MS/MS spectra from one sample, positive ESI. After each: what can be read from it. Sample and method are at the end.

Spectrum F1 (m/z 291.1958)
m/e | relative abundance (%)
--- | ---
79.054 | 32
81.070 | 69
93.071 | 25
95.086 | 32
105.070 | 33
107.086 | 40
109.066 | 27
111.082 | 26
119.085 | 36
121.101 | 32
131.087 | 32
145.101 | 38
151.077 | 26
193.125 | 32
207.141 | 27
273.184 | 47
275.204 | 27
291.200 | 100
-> Neutral losses: H2O to 273.184. Tentative formulas, best first: C18H27O3+ (score 0.84, explains 59%). Under C18H27O3+: fragment formulas: 273.184 C18H25O2+, 145.101 C11H13+, 119.085 C9H11+, 107.086 C8H11+, 105.070 C8H9+, 95.086 C7H11+, 93.071 C7H9+, 81.070 C6H9+, 79.054 C6H7+. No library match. Elutes at 3.9 min.

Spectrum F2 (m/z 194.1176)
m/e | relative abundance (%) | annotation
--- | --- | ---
95.049 | 2 | C6H7O+ loss of C5H9NO
107.049 | 3 | C7H7O+ loss of C4H9NO
110.060 | 4 | C6H8NO+ loss of C5H8O
113.964 | 15 | 
131.974 | 8 | 
135.044 | 53 | C8H7O2+ loss of C3H9N
136.047 | 5 | 
150.055 | 7 | C8H8NO2+ loss of C3H8
164.071 | 8 | C9H10NO2+ loss of C2H6
166.050 | 5 | 
178.050 | 9 | 
194.118 | 100 | C11H16NO2+ (precursor)
-> C11H16NO2+; most likely C11H15NO2 as [M+H]+. No structure assigned. Elutes at 3.9 min.

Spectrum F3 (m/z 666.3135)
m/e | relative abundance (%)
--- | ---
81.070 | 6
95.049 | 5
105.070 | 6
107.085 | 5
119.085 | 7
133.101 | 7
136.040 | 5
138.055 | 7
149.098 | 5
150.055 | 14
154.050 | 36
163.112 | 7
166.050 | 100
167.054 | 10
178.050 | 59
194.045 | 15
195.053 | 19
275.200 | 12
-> By mass alone: 163.112 C11H15O+, 133.101 C10H13+, 119.085 C9H11+, 105.070 C8H9+, 81.070 C6H9+. Tentative formulas, best first: C33H48NO13+ (score 0.41, explains 92%). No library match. Elutes at 3.9 min.

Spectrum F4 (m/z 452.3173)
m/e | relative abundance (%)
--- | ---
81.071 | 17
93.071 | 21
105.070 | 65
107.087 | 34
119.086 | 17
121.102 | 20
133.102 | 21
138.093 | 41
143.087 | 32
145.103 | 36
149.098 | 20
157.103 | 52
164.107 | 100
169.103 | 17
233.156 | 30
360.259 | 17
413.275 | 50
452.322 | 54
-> By mass alone: 119.086 C9H11+, 105.070 C8H9+, 93.071 C7H9+, 81.071 C6H9+. No formula scored well. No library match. Elutes at 3.9 min.

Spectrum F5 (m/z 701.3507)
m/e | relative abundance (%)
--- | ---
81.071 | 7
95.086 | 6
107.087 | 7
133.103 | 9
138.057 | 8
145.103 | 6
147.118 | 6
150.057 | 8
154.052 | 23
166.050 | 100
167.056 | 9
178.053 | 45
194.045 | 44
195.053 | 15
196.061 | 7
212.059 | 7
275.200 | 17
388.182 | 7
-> Tentative formulas, best first: C40H47F2N4O5+ (score 0.55, explains 96%). The first would be C40H46F2N4O5 as [M+H]+. Under C40H47F2N4O5+: fragment formulas: 275.200 C18H27O2+, 195.053 C4H8FN4O4+, 166.050 C8H8NO3+, 150.057 C5H9FNO3+, 147.118 C8H16FO+, 145.103 C8H14FO+, 138.057 C4H9FNO3+, 133.103 C7H14FO+, 95.086 C7H11+. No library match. Elutes at 3.9 min.

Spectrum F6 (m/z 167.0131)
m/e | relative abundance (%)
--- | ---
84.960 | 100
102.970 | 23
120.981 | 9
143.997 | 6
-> Likely inorganic or metal-containing ion. Elutes at 4.0 min.

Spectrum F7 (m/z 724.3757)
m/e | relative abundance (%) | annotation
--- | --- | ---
81.071 | 8 | C6H9+
105.071 | 7 | C8H9+
107.087 | 10 | C8H11+
109.102 | 8 | 
119.086 | 5 | C9H11+
131.086 | 5 | C10H11+
133.101 | 21 | C10H13+
145.103 | 6 | 
151.114 | 14 | 
253.143 | 22 | C14H21O4+
271.154 | 13 | C14H23O5+
273.185 | 18 | C18H25O2+
285.174 | 9 | 
291.195 | 71 | C18H27O3+
292.199 | 13 | 
347.226 | 6 | 
365.232 | 100 | C21H33O5+
366.236 | 28 | 
-> Tentative composition C33H58NO16+. Another ion of the same compound would help confirm this. Elutes at 4.0 min.

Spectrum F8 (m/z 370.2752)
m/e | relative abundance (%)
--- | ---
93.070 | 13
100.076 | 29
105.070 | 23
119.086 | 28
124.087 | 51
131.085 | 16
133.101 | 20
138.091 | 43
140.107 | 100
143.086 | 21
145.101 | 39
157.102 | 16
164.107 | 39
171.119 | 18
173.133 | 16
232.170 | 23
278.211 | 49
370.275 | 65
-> By mass alone: 173.133 C13H17+, 157.102 C12H13+, 145.101 C11H13+, 143.086 C11H11+, 133.101 C10H13+, 131.085 C10H11+, 119.086 C9H11+, 105.070 C8H9+, 93.070 C7H9+. No formula scored well. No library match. Elutes at 4.0 min.

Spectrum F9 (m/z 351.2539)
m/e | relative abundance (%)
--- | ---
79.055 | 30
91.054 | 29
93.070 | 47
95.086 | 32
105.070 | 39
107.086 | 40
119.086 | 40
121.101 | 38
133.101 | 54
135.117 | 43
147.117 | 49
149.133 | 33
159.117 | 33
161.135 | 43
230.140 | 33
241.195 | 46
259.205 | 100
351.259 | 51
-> By mass alone: 159.117 C12H15+, 149.133 C11H17+, 147.117 C11H15+, 135.117 C10H15+, 133.101 C10H13+, 119.086 C9H11+, 107.086 C8H11+, 105.070 C8H9+, 95.086 C7H11+, 93.070 C7H9+, 91.054 C7H7+, 79.055 C6H7+. Tentative formulas, best first: C21H35O4+ (score 0.42, explains 86%). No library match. Elutes at 4.0 min.

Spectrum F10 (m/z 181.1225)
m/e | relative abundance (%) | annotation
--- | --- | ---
83.049 | 9 | C5H7O+ loss of C6H10O
93.070 | 14 | C7H9+ loss of C4H8O2
95.086 | 15 | C7H11+ loss of C4H6O2
97.991 | 9 | 
107.086 | 23 | C8H11+ loss of C3H6O2
111.044 | 100 | C6H7O2+ loss of C5H10
112.047 | 8 | 
113.964 | 46 | 
125.060 | 31 | C7H9O2+ loss of C4H8
131.974 | 19 | 
135.080 | 18 | C9H11O+ loss of C2H6O
135.117 | 24 | C10H15+ loss of CH2O2
140.068 | 7 | 
141.959 | 9 | 
145.101 | 19 | C11H13+ loss of 2 H2O
159.969 | 11 | 
163.112 | 21 | C11H15O+ loss of H2O
181.122 | 40 | C11H17O2+ (precursor)
-> C11H17O2+; most likely C11H16O2 as [M+H]+. No structure assigned. Elutes at 4.0 min.

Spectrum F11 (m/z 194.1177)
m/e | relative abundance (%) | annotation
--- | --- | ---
81.070 | 4 | C6H9+ loss of C5H7NO2
93.070 | 3 | C7H9+ loss of C4H7NO2
107.049 | 4 | C7H7O+ loss of C4H9NO
110.060 | 2 | C6H8NO+ loss of C5H8O
113.964 | 16 | 
131.974 | 8 | 
135.044 | 55 | C8H7O2+ loss of C3H9N
136.048 | 6 | 
150.055 | 7 | C8H8NO2+ loss of C3H8
166.050 | 4 | 
178.050 | 10 | 
194.118 | 100 | C11H16NO2+ (precursor)
-> C11H16NO2+; most likely C11H15NO2 as [M+H]+. No structure assigned. Elutes at 4.0 min.

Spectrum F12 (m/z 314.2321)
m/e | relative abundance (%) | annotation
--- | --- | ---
81.070 | 5 | C6H9+
88.112 | 21 | C5H14N+
107.050 | 9 | 
121.102 | 8 | 
130.034 | 7 | 
145.103 | 8 | 
149.098 | 8 | 
163.113 | 4 | 
173.096 | 13 | 
191.110 | 10 | 
232.931 | 11 | 
250.942 | 9 | 
278.215 | 7 | 
296.191 | 4 | 
296.222 | 100 | C17H30NO3+ loss of H2O
297.224 | 25 | 
-> Tentative composition C17H32NO4+. Elutes at 4.0 min.

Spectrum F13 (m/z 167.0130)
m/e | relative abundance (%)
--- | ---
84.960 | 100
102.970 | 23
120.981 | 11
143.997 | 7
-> Likely inorganic or metal-containing ion. Elutes at 4.1 min.

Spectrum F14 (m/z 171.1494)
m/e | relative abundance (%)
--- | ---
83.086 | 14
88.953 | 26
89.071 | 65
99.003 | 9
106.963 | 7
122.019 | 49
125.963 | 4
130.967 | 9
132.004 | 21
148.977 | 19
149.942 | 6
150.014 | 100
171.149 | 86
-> Tentative composition C9H19N2O+. Possibly formed in the source. Some main peaks are unassigned, so the spectrum may be mixed. Elutes at 4.1 min.

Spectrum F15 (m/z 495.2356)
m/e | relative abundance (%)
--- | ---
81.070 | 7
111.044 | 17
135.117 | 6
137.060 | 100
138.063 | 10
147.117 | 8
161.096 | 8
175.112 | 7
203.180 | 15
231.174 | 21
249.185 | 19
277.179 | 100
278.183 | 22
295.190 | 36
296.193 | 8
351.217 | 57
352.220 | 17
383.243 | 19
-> By mass alone: 147.117 C11H15+, 135.117 C10H15+, 81.070 C6H9+. No formula scored well. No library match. Elutes at 4.1 min.

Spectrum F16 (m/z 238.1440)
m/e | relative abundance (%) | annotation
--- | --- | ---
136.112 | 5 | C9H14N+ loss of C4H6O3
178.123 | 100 | C11H16NO+ loss of C2H4O2
179.126 | 14 | 
238.144 | 81 | C13H20NO3+ (precursor)
-> C13H20NO3+; most likely C13H19NO3 as [M+H]+. No structure assigned. Elutes at 4.1 min.

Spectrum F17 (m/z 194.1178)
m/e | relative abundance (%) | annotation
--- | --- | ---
81.070 | 4 | C6H9+ loss of C5H7NO2
93.070 | 3 | C7H9+ loss of C4H7NO2
107.049 | 4 | C7H7O+ loss of C4H9NO
110.060 | 2 | C6H8NO+ loss of C5H8O
113.964 | 14 | 
131.974 | 7 | 
135.044 | 52 | C8H7O2+ loss of C3H9N
136.047 | 5 | 
150.055 | 7 | C8H8NO2+ loss of C3H8
166.050 | 4 | 
178.050 | 9 | 
194.118 | 100 | C11H16NO2+ (precursor)
-> C11H16NO2+; most likely C11H15NO2 as [M+H]+. No structure assigned. Elutes at 4.1 min.

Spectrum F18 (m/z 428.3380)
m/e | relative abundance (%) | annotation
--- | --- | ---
81.034 | 4 | C5H5O+
193.122 | 7 | C12H17O2+
198.149 | 4 | C11H20NO2+
211.133 | 12 | C12H19O3+
254.211 | 25 | C15H28NO2+ loss of C9H18O3
255.215 | 6 | 
272.222 | 100 | C15H30NO3+ loss of C9H16O2
273.225 | 20 | 
410.326 | 8 | C24H44NO4+ loss of H2O
428.338 | 11 | C24H46NO5+ (precursor)
-> Tentative composition C24H46NO5+. This scan alone may not settle the call. Elutes at 4.1 min.

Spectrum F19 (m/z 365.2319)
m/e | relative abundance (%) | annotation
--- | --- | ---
79.054 | 5 | C6H7+
81.070 | 7 | C6H9+
91.054 | 5 | C7H7+
93.070 | 6 | C7H9+
95.086 | 4 | C7H11+
105.070 | 4 | C8H9+
107.086 | 4 | C8H11+
109.101 | 5 | C8H13+
119.086 | 5 | C9H11+
125.098 | 4 | 
133.101 | 7 | C10H13+
223.132 | 8 | C13H19O3+ loss of C8H14O2
275.201 | 5 | C18H27O2+ loss of C3H6O3
291.195 | 23 | C18H27O3+ loss of C3H6O2
292.198 | 6 | 
320.220 | 5 | 
348.215 | 6 | 
365.230 | 100 | C21H33O5+ (precursor)
-> Tentative composition C21H33O5+. This scan alone may not settle the call. Elutes at 4.1 min.
Possible structures for C21H32O5 [M+H]+ (probability): Tetrahydrocortisone, CC12CCC(O)CC1CCC1C2C(=O)CC2(C)C1CCC2(O)C(=O)CO, p=0.21; not listed, p=0.79

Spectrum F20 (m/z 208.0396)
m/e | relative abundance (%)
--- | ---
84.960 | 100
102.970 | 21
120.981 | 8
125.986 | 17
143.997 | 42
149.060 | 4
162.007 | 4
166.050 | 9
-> Reads as calcium adduct ion (CaC7H10N3O2+). Elutes at 4.1 min.

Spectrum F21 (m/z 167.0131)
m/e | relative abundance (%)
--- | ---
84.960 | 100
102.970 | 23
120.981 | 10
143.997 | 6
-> Likely inorganic or metal-containing ion. Elutes at 4.2 min.

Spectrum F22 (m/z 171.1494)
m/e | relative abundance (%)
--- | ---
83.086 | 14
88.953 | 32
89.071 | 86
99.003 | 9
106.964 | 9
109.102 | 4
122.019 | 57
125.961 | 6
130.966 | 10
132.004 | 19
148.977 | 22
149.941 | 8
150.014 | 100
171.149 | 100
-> Tentative composition C9H19N2O+. The call may need more than this one scan. Some main peaks are unassigned, so the spectrum may be mixed. Elutes at 4.2 min.

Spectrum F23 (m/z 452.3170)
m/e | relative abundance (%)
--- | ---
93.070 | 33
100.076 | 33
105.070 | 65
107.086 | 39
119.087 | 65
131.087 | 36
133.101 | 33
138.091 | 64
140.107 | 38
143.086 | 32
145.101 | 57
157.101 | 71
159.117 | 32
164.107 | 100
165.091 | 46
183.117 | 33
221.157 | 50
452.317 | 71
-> By mass alone: 164.107 C10H14NO+, 159.117 C12H15+, 157.101 C12H13+, 145.101 C11H13+, 143.086 C11H11+, 140.107 C8H14NO+, 133.101 C10H13+, 107.086 C8H11+, 105.070 C8H9+, 100.076 C5H10NO+, 93.070 C7H9+. No formula scored well. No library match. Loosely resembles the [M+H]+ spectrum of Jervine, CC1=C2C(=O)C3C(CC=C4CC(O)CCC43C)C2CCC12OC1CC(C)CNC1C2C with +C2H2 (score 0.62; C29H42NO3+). Elutes at 4.2 min.

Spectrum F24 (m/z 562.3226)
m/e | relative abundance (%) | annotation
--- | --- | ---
81.071 | 26 | C6H9+
91.055 | 10 | C7H7+
93.071 | 9 | C7H9+
105.071 | 9 | 
107.086 | 14 | C8H11+
109.103 | 26 | 
133.103 | 43 | 
151.114 | 22 | 
253.144 | 29 | C14H21O4+
263.204 | 9 | 
271.154 | 32 | C14H23O5+
273.189 | 31 | 
291.195 | 64 | C18H27O3+
292.203 | 18 | C18H28O3+•
347.265 | 18 | 
365.232 | 100 | C21H33O5+ loss of C6H15NO6
366.242 | 25 | C24H32NO2+ loss of C3H16O9
421.304 | 26 | 
-> Tentative composition C27H48NO11+. Elutes at 4.2 min.

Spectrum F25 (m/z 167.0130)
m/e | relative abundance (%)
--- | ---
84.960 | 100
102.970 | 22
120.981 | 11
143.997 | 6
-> Likely inorganic or metal-containing ion. Elutes at 4.3 min.

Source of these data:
Sample origin: Zea mays
Instrument: Q-Exactive
Preparation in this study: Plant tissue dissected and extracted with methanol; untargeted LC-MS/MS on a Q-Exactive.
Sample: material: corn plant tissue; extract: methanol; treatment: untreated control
Data set: Corn-Bacillus Interaction V
Accession: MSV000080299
